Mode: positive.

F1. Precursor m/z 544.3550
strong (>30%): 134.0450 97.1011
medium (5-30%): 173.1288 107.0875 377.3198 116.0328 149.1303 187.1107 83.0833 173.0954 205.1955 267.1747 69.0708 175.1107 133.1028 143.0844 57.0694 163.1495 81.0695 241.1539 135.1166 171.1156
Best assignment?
Low-mass fragments fit 135.1166 C10H15+, 97.1011 C7H13+, 81.0695 C6H9+, 69.0708 C5H9+, 57.0694 C4H9+. Observed at 8.1 min.

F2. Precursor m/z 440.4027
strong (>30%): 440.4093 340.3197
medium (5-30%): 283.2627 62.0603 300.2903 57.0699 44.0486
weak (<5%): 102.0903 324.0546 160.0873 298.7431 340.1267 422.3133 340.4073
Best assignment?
Low-mass fragments fit 62.0603 C2H8NO+, 57.0699 C4H9+, 44.0486 C2H6N+. Observed at 8.1 min.

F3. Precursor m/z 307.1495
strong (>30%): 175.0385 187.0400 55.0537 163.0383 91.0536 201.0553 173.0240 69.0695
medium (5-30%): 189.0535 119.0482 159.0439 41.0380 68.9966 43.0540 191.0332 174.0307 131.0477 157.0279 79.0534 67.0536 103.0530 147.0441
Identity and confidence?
Low-mass fragments fit 91.0536 C7H7+, 79.0534 C6H7+, 69.0695 C5H9+, 67.0536 C5H7+, 55.0537 C4H7+, 43.0540 C3H7+, 41.0380 C3H5+. Possible markers: 91.0536 (benzyl or tropylium). Observed at 8.1 min.

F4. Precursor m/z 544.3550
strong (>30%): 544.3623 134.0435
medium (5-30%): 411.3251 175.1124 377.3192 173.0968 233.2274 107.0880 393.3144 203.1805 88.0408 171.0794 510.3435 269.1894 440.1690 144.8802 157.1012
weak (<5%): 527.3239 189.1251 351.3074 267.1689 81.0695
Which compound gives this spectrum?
Low-mass fragments fit 157.1012 C12H13+, 81.0695 C6H9+. Observed at 8.1 min.

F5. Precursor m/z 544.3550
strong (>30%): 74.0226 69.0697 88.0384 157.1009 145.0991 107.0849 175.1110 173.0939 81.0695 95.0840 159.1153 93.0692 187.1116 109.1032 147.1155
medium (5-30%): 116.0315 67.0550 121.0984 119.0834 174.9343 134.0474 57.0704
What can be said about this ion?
Low-mass fragments fit 157.1009 C12H13+, 107.0849 C8H11+, 93.0692 C7H9+, 88.0384 C3H6NO2+, 81.0695 C6H9+, 74.0226 C2H4NO2+, 69.0697 C5H9+, 67.0550 C5H7+, 57.0704 C4H9+. Observed at 8.1 min.

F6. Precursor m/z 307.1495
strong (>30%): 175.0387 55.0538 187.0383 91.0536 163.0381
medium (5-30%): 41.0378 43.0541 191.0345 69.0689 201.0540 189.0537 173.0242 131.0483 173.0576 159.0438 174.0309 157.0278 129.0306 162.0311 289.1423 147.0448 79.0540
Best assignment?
Low-mass fragments fit 91.0536 C7H7+, 79.0540 C6H7+, 69.0689 C5H9+, 55.0538 C4H7+, 43.0541 C3H7+, 41.0378 C3H5+. Possible markers: 91.0536 (benzyl or tropylium). Observed at 8.2 min.

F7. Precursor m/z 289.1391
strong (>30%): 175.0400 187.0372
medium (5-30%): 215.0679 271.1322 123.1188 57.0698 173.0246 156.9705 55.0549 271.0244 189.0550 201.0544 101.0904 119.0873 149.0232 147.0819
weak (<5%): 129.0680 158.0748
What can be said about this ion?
Low-mass fragments fit 57.0698 C4H9+, 55.0549 C4H7+. Observed at 8.2 min.

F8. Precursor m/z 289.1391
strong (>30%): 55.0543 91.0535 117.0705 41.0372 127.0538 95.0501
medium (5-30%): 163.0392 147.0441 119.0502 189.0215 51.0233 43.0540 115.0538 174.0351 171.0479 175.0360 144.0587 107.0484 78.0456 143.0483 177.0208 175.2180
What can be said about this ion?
Formula candidates: C12H21N2O6+ 0.35. Low-mass fragments fit 117.0705 C9H9+, 95.0501 C6H7O+, 91.0535 C7H7+, 55.0543 C4H7+, 51.0233 C4H3+, 43.0540 C3H7+. Possible markers: 91.0535 (benzyl or tropylium). Observed at 8.2 min.

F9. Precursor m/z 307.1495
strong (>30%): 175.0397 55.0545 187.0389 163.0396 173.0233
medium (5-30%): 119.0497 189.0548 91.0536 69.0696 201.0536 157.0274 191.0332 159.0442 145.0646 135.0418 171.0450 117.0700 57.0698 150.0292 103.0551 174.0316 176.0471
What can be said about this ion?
Low-mass fragments fit 150.0292 C6H4N3O2+, 117.0700 C9H9+, 103.0551 C8H7+, 91.0536 C7H7+, 69.0696 C5H9+, 57.0698 C4H9+, 55.0545 C4H7+. Possible markers: 91.0536 (benzyl or tropylium). Observed at 8.2 min.

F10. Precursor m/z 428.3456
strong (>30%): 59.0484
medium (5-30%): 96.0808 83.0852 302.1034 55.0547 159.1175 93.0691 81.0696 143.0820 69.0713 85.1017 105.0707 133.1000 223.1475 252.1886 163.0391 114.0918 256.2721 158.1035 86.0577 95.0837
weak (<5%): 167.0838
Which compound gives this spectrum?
Low-mass fragments fit 159.1175 C12H15+, 114.0918 C6H12NO+, 105.0707 C8H9+, 96.0808 C6H10N+, 93.0691 C7H9+, 85.1017 C6H13+, 83.0852 C6H11+, 81.0696 C6H9+, 59.0484 C3H7O+, 55.0547 C4H7+. Observed at 8.2 min.

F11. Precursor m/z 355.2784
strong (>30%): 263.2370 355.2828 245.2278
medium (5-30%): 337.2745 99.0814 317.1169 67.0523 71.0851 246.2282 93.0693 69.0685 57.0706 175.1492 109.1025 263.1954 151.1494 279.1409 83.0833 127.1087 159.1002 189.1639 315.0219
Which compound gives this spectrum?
Low-mass fragments fit 93.0693 C7H9+, 71.0851 C5H11+, 57.0706 C4H9+. Observed at 8.2 min.

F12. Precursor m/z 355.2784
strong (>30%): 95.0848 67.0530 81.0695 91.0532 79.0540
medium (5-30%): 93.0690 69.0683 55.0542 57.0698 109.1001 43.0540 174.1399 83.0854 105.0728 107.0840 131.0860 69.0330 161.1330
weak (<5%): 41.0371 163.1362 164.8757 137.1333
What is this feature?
Low-mass fragments fit 131.0860 C10H11+, 95.0848 C7H11+, 93.0690 C7H9+, 83.0854 C6H11+, 81.0695 C6H9+, 79.0540 C6H7+, 57.0698 C4H9+, 55.0542 C4H7+, 43.0540 C3H7+. Observed at 8.2 min.

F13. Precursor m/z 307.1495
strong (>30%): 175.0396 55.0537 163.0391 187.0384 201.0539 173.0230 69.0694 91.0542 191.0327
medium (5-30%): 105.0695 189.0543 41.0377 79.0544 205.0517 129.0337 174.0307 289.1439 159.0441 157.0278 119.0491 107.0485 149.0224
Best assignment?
Low-mass fragments fit 105.0695 C8H9+, 91.0542 C7H7+, 79.0544 C6H7+, 69.0694 C5H9+, 55.0537 C4H7+, 41.0377 C3H5+. Possible markers: 91.0542 (benzyl or tropylium). Observed at 8.2 min.

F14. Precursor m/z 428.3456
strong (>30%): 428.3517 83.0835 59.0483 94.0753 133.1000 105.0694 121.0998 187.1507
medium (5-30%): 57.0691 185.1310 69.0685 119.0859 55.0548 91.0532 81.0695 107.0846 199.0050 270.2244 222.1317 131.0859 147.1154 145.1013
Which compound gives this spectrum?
Low-mass fragments fit 145.1013 C11H13+, 131.0859 C10H11+, 119.0859 C9H11+, 105.0694 C8H9+, 81.0695 C6H9+, 59.0483 C3H7O+, 57.0691 C4H9+, 55.0548 C4H7+. Observed at 8.3 min.

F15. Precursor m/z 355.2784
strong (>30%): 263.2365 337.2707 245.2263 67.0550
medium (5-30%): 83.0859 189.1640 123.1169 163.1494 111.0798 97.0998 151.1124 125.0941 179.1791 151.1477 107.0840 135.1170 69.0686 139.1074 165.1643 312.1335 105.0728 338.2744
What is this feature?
Low-mass fragments fit 165.1643 C12H21+, 151.1477 C11H19+, 151.1124 C10H15O+, 135.1170 C10H15+, 123.1169 C9H15+, 83.0859 C6H11+, 67.0550 C5H7+. Observed at 8.3 min.

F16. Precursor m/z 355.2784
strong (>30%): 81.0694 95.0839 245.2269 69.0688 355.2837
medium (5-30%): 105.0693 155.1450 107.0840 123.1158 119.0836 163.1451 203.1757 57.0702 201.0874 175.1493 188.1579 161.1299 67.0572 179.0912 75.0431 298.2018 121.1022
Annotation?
Low-mass fragments fit 105.0693 C8H9+, 81.0694 C6H9+, 75.0431 C3H7O2+, 69.0688 C5H9+, 57.0702 C4H9+. Observed at 8.3 min.

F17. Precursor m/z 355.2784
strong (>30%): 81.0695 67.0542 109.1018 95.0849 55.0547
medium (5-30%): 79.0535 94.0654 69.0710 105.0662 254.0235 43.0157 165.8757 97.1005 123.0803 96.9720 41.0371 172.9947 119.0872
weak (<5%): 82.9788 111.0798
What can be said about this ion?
Low-mass fragments fit 109.1018 C8H13+, 97.1005 C7H13+, 95.0849 C7H11+, 94.0654 C6H8N+, 81.0695 C6H9+, 79.0535 C6H7+, 67.0542 C5H7+, 55.0547 C4H7+. Observed at 8.3 min.

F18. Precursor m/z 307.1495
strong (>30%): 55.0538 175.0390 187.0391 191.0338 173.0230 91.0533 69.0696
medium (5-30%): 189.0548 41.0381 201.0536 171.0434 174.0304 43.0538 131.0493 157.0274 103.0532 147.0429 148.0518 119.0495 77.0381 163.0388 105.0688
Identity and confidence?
Low-mass fragments fit 77.0381 C6H5+, 69.0696 C5H9+, 55.0538 C4H7+, 43.0538 C3H7+, 41.0381 C3H5+. Observed at 8.3 min.

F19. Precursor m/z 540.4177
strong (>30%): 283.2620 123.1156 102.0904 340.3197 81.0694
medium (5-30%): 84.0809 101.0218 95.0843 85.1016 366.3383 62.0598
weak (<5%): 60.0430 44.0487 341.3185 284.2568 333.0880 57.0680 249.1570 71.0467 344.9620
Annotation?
Low-mass fragments fit 85.1016 C6H13+, 84.0809 C5H10N+, 81.0694 C6H9+, 62.0598 C2H8NO+. Observed at 8.3 min.

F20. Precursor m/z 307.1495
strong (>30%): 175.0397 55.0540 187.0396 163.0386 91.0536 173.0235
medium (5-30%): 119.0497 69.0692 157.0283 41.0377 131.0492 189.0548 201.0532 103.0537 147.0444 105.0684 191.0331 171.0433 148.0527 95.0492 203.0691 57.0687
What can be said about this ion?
Low-mass fragments fit 103.0537 C8H7+, 91.0536 C7H7+, 69.0692 C5H9+, 57.0687 C4H9+, 55.0540 C4H7+, 41.0377 C3H5+. Possible markers: 91.0536 (benzyl or tropylium). Observed at 8.3 min.

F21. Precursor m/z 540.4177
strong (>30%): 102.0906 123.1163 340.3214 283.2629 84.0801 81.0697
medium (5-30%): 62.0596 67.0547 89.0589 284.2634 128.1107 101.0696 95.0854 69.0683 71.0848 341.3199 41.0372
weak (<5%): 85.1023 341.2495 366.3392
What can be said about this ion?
Formula candidates: C31H59NO4P+ 0.71. Top candidate: [M+H]+ of C31H58NO4P. Assuming C31H59NO4P+: fragment formulas: 341.3199 C25H41+, 123.1163 C9H15+, 102.0906 C5H12NO+, 95.0854 C7H11+, 84.0801 C5H10N+, 81.0697 C6H9+, 71.0848 C5H11+, 67.0547 C5H7+, 62.0596 C2H8NO+. Observed at 8.3 min.

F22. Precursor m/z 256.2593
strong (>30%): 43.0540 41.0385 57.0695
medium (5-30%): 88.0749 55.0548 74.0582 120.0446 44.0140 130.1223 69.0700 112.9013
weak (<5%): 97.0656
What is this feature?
Low-mass fragments fit 55.0548 C4H7+, 43.0540 C3H7+, 41.0385 C3H5+. Observed at 8.3 min.

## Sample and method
Organism or sample type: Penicillium atrosanguineum
Acquired on: 6545 Q-TOF LC/MS
Preparation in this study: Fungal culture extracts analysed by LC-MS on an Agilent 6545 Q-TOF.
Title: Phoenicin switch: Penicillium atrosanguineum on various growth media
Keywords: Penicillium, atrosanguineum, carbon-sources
